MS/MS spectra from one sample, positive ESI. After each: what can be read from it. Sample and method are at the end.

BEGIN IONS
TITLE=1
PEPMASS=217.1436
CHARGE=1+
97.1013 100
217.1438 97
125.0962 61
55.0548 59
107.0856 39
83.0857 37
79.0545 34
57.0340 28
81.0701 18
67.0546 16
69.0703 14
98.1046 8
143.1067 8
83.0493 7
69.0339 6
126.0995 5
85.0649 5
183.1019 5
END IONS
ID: Tentatively the lipid MG 8:0;O (C11H22O5, [M+H-H2O]+). Estimated probability 0.78. Retention 121 s.
Annotated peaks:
- 217.1438 C11H21O4+ precursor
- 183.1019 C10H15O3+ loss of CH6O
- 143.1067 C8H15O2+ loss of C3H6O2
- 107.0856 C8H11+
- 97.1013 C7H13+
- 85.0649 C5H9O+
- 83.0857 C6H11+
- 83.0493 C5H7O+
- 81.0701 C6H9+
- 79.0545 C6H7+
- 69.0703 C5H9+
- 69.0339 C4H5O+
- 67.0546 C5H7+
- 57.0340 C3H5O+
- 55.0548 C4H7+

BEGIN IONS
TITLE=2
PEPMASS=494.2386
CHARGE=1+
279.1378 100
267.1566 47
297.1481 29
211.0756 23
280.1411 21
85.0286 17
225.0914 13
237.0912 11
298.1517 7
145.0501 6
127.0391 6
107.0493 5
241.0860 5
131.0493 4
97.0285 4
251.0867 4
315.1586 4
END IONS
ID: Likely formula C25H32O9 ([M+NH4]+, ion C25H36NO9+). Retention 121 s.

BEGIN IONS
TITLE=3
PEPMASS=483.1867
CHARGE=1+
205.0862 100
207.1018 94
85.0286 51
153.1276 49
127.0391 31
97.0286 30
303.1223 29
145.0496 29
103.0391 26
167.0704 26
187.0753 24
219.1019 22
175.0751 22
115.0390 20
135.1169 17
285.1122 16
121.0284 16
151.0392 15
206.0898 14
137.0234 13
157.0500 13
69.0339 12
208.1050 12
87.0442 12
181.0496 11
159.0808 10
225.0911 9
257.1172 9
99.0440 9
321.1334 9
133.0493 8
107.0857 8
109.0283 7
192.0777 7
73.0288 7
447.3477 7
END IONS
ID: Best ion formula, uncertain: C21H32NaO11+. Another ion of the same compound would help confirm this. Estimated probability 0.63. Retention 121 s.
Annotated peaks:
- 303.1223 C15H20NaO5+
- 285.1122 C15H18NaO4+
- 225.0911 C15H13O2+
- 219.1019 C13H15O3+
- 207.1018 C12H15O3+
- 205.0862 C12H13O3+
- 187.0753 C12H11O2+
- 181.0496 C9H9O4+
- 175.0751 C11H11O2+
- 167.0704 C9H11O3+
- 159.0808 C11H11O+
- 157.0500 C7H9O4+
- 153.1276 C10H17O+
- 151.0392 C8H7O3+
- 145.0496 C6H9O4+
- 137.0234 C7H5O3+
- 135.1169 C10H15+
- 133.0493 C5H9O4+
- 127.0391 C6H7O3+
- 121.0284 C7H5O2+
- 115.0390 C5H7O3+
- 109.0283 C6H5O2+
- 107.0857 C8H11+
- 103.0391 C4H7O3+
- 99.0440 C5H7O2+
- 97.0286 C5H5O2+
- 87.0442 C4H7O2+
- 85.0286 C4H5O2+
- 73.0288 C3H5O2+
- 69.0339 C4H5O+

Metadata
Source: Homo sapiens
MS platform: Q Exactive
Extract: ethanol-water (9:1)
Material: arm skin swab
Time: day 6
Method: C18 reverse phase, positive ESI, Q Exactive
Tags: SEED, untargeted metabolomics, fecal
